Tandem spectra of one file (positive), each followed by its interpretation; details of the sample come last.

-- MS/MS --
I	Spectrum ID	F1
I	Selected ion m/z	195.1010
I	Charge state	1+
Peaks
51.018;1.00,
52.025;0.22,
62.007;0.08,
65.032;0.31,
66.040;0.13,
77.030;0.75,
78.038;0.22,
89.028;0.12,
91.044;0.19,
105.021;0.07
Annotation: Ion formula C11H15O3+; adduct and structure open. This scan alone may not settle the call. Some main peaks are unassigned, so the spectrum may be mixed. Retention 1.3 min.

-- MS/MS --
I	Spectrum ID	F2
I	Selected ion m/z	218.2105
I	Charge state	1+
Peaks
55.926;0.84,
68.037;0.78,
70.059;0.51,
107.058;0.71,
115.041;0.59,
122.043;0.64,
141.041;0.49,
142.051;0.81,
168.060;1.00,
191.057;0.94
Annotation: Ion formula probably C12H28NO2+. This scan alone may not settle the call. Some main peaks are unassigned, so the spectrum may be mixed. Retention 1.4 min.

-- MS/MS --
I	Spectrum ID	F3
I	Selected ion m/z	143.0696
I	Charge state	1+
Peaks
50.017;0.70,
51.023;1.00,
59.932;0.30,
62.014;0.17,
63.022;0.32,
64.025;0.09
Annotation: Ion C7H11O3+, likely [M+H]+ of C7H10O3; structure open. Retention 1.4 min.
Candidates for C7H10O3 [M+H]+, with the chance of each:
- methyl 3-(2-methyloxiran-2-yl)prop-2-enoate, COC(=O)C=CC1(C)CO1 0.12
- prop-2-enyl 3-oxobutanoate, C=CCOC(=O)CC(C)=O 0.03
- something else 0.85
Peak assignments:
- m/z 51.023 C4H3+
- m/z 63.022 C5H3+

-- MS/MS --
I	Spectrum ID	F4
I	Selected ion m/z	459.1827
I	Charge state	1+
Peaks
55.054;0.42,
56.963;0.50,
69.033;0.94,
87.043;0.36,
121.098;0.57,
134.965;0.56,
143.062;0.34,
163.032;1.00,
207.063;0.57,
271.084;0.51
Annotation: Fragments with one fitting formula: 87.043 C4H7O2+, 55.054 C4H7+. Retention 1.4 min.

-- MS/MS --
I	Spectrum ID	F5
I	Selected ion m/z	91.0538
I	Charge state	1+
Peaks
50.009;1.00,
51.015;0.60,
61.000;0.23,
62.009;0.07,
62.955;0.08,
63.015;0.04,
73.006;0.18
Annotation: Ion formula C7H7+; adduct and structure open. This scan alone may not settle the call. Some main peaks are unassigned, so the spectrum may be mixed. Retention 1.4 min.

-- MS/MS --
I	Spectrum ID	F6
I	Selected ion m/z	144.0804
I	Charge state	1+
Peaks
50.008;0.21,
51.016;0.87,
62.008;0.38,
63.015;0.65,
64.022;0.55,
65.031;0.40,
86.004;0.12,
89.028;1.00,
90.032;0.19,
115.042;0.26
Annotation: Ion formula C10H10N+; adduct and structure open. This scan alone may not settle the call. Some main peaks are unassigned, so the spectrum may be mixed. Retention 1.4 min.

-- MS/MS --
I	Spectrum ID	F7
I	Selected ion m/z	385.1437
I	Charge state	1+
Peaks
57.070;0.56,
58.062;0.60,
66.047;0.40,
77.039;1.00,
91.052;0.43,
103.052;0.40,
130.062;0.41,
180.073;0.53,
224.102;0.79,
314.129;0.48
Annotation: Fragments with one fitting formula: 77.039 C6H5+, 57.070 C4H9+. Retention 1.5 min.

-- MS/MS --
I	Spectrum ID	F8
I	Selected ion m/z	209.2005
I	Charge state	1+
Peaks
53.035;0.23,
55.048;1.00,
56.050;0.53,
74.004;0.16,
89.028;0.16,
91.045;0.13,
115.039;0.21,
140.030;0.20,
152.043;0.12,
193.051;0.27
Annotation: Ion formula probably C13H25N2+. This scan alone may not settle the call. Some main peaks are unassigned, so the spectrum may be mixed. Retention 1.5 min.

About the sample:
Source: Antarctic bacteria
Mass spectrometer: Agilent QTOF
Study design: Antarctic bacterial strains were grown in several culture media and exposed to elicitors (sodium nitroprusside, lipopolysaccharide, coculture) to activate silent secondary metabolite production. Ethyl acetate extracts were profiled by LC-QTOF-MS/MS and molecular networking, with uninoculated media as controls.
Medium: CGA
Data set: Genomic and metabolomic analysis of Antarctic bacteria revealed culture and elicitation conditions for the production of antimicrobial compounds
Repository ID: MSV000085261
